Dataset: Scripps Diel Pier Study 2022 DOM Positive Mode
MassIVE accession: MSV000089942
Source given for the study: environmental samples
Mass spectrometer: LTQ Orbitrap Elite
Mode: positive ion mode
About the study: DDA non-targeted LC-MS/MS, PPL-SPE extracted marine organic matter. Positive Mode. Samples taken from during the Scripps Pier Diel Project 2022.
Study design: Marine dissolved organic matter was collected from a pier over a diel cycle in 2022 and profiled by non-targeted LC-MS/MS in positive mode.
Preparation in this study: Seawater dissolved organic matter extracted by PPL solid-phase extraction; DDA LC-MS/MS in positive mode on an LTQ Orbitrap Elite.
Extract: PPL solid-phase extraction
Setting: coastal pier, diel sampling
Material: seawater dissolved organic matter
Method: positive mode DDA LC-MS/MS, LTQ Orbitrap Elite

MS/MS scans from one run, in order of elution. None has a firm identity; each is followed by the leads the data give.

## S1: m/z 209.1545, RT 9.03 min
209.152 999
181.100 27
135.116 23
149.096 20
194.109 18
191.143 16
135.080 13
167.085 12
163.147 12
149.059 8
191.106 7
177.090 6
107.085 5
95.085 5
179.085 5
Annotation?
Losses from the precursor: H2O to 191.143. Fragments with one fitting formula: 163.147 C12H19+, 149.096 C10H13O+, 135.116 C10H15+, 135.080 C9H11O+, 107.085 C8H11+. Formula: undetermined. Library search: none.

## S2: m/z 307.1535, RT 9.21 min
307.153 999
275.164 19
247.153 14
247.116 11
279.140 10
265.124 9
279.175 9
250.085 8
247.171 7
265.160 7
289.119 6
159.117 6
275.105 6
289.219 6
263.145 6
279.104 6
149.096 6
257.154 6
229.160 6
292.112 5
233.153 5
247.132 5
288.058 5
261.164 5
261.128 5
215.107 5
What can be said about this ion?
Losses from the precursor: C2H4O2 to 247.132, C2H2O3 to 233.153. Ion formula probably C17H23O5+.

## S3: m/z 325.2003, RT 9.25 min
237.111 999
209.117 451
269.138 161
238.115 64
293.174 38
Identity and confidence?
Losses from the precursor: C4H8 to 269.138. Likely formula C18H28O5 ([M+H]+, ion C18H29O5+).

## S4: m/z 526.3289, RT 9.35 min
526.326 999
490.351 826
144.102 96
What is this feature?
Ion formula probably C28H49NO6P+. Another ion of the same compound would help confirm this.

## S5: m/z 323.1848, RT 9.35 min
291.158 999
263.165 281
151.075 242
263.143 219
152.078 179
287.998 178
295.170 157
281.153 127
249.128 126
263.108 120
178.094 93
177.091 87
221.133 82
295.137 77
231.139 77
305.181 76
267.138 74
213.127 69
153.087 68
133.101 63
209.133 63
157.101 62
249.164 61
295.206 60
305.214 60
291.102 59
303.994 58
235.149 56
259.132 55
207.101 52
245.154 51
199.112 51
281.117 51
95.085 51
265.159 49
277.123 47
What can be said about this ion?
Losses from the precursor: CH4O to 291.158. Main product ions: 291.158 C17H23O4+, 151.075 C9H11O2+. Ion formula probably C18H27O5+.

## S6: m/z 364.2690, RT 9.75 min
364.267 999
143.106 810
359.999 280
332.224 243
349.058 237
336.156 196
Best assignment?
Ion formula probably C18H38NO6+.

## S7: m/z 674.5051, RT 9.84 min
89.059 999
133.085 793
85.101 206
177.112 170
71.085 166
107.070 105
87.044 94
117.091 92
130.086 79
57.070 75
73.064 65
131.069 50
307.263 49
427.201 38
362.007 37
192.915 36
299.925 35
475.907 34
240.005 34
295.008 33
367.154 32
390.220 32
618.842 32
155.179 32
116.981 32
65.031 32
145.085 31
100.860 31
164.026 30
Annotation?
Fragment formulas: 177.112 C8H17O4+, 133.085 C6H13O3+, 107.070 C4H11O3+, 89.059 C4H9O2+, 85.101 C6H13+, 71.085 C5H11+. Tentatively CCCCCCCCCCCOCCOCCOCCOCCOCCOCCOCCOCCOCCOCCOCCO or a related isomer (C33H68O12, [M+NH4]+). Class: Organooxygen compounds.
Ranked candidates for C33H68O12 [M+NH4]+: CCCCCCCCCCCOCCOCCOCCOCCOCCOCCOCCOCCOCCOCCOCCO: 0.63; something else: 0.37

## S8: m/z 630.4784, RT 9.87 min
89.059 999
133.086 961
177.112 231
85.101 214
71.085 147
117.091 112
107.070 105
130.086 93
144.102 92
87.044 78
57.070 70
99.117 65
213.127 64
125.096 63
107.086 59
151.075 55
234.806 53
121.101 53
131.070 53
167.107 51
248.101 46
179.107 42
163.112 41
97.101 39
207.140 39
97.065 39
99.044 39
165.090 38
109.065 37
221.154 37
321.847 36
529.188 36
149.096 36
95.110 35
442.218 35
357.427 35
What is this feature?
Tentatively CCCCCCCCCCCOCCOCCOCCOCCOCCOCCOCCOCCOCCOCCO or a related isomer (C31H64O11, [M+NH4]+). Class: Organooxygen compounds.
Ranked candidates for C31H64O11 [M+NH4]+: CCCCCCCCCCCOCCOCCOCCOCCOCCOCCOCCOCCOCCOCCO: 0.57; something else: 0.43

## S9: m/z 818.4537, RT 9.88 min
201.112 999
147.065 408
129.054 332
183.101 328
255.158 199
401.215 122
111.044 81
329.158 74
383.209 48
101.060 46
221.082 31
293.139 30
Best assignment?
Tentatively O=C1CCCCC(=O)OCCCCOC(=O)CCCCC(=O)OCCCCOC(=O)CCCCC(=O)OCCCCOC(=O)CCCCC(=O)OCCCCO1 (C40H64O16, [M+NH4]+).
Ranked candidates for C40H64O16 [M+NH4]+: O=C1CCCCC(=O)OCCCCOC(=O)CCCCC(=O)OCCCCOC(=O)CCCCC(=O)OCCCCOC(=O)CCCCC(=O)OCCCCO1: 0.60; something else: 0.40

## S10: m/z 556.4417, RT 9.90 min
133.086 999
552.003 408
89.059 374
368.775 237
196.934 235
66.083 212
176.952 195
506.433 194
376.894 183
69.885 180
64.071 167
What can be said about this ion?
Tentatively Octaethylene glycol monododecyl ether, CCCCCCCCCCCCOCCOCCOCCOCCOCCOCCOCCOCCO or a related isomer (C28H58O9, [M+NH4]+).

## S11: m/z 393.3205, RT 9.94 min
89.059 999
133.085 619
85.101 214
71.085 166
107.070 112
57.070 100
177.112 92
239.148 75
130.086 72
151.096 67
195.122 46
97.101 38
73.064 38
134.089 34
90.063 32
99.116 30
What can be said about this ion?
Peaks explained: 85.101 C6H13+, 71.085 C5H11+. Tentatively 2-[2-[2-[2-(2-undecoxyethoxy)ethoxy]ethoxy]ethoxy]ethanol, CCCCCCCCCCCOCCOCCOCCOCCOCCO or a related isomer (C21H44O6, [M+H]+). Class: Organooxygen compounds.
Ranked candidates for C21H44O6 [M+H]+: 2-[2-[2-[2-(2-undecoxyethoxy)ethoxy]ethoxy]ethoxy]ethanol, CCCCCCCCCCCOCCOCCOCCOCCOCCO: 0.70; something else: 0.30

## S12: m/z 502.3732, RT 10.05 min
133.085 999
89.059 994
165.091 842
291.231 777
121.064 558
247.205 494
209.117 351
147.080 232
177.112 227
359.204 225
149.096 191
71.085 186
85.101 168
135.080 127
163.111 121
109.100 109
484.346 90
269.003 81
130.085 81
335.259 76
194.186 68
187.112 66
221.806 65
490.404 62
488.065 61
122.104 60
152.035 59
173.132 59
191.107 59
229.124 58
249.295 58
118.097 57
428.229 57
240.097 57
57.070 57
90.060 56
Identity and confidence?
Tentatively CCCCCCCCCc1ccc(OCCOCCOCCOCCOCCOCCO)cc1 or a related isomer (C27H48O7, [M+NH4]+). Class: Benzene and substituted derivatives.
Ranked candidates for C27H48O7 [M+NH4]+: CCCCCCC(C)(C)c1ccc(OCCOCCOCCOCCOCCOCCO)cc1: 0.21; CCCCCCCCCc1ccc(OCCOCCOCCOCCOCCOCCO)cc1: 0.14; something else: 0.65

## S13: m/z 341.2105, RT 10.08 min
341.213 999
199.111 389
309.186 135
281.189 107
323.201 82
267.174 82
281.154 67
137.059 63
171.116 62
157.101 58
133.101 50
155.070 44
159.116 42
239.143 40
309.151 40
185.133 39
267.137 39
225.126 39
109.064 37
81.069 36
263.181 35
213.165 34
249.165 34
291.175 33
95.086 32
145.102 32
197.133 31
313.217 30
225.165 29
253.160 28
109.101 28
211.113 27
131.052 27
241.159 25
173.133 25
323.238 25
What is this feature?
Losses from the precursor: C2H4O2 to 281.189. Fragments with one fitting formula: 171.116 C13H15+, 159.116 C12H15+, 157.101 C12H13+, 155.070 C8H11O3+, 133.101 C10H13+. Formula: undetermined. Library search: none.

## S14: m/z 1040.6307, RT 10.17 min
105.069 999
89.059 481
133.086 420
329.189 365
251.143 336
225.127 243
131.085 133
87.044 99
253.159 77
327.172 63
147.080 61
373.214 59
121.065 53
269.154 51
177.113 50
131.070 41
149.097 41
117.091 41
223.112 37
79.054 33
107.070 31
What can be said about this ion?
Fragments with one fitting formula: 133.086 C6H13O3+, 131.085 C10H11+, 105.069 C8H9+, 89.059 C4H9O2+, 87.044 C4H7O2+. Commonly read as 133.086 (polyethylene glycol unit), 89.059 (polyethylene glycol unit), though other structures fit. Formula: undetermined. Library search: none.

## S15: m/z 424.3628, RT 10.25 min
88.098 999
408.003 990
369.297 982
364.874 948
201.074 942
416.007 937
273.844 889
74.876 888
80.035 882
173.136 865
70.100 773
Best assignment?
Composition C22H50NO6+; not identified further. A better scan would help confirm this.

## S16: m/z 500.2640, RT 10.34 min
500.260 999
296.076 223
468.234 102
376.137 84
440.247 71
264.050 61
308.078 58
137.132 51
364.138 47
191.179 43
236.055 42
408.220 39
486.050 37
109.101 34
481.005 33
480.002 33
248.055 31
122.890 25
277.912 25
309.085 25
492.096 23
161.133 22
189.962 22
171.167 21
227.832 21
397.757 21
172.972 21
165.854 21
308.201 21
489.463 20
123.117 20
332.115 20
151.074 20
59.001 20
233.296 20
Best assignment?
Peaks explained: 376.137 C19H22NO7+, 296.076 C13H14NO7+, 137.132 C10H17+. Ion formula probably C28H38NO7+.
